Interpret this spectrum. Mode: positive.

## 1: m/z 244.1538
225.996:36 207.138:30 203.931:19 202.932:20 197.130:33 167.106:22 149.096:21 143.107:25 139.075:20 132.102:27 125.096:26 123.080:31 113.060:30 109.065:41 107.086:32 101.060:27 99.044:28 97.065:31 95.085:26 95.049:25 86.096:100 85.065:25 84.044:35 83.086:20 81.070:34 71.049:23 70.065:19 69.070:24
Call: Best ion formula, uncertain: C12H22NO4+. (p = 0.63). RT = 123 s.
Fragment ions: m/z 167.106 C10H15O2+ (loss of C2H7NO2) | m/z 149.096 C10H13O+ (loss of C2H9NO3) | m/z 143.107 C8H15O2+ | m/z 139.075 C8H11O2+ | m/z 125.096 C8H13O+ | m/z 123.080 C8H11O+ | m/z 113.060 C6H9O2+ | m/z 109.065 C7H9O+ | m/z 107.086 C8H11+ | m/z 101.060 C5H9O2+ | m/z 99.044 C5H7O2+ | m/z 97.065 C6H9O+ | m/z 95.085 C7H11+ | m/z 95.049 C6H7O+ | m/z 85.065 C5H9O+ | m/z 83.086 C6H11+ | m/z 81.070 C6H9+ | m/z 71.049 C4H7O+ | m/z 69.070 C5H9+

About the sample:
Source given for the study: built environment
MS platform: Q Exactive
Sample: surface location: building_door_handle; method: C18 positive ESI Q Exactive Plus; setting: office building; extract: 50% ethanol; material: metal surface swab
Project: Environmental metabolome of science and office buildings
Tags: built environment
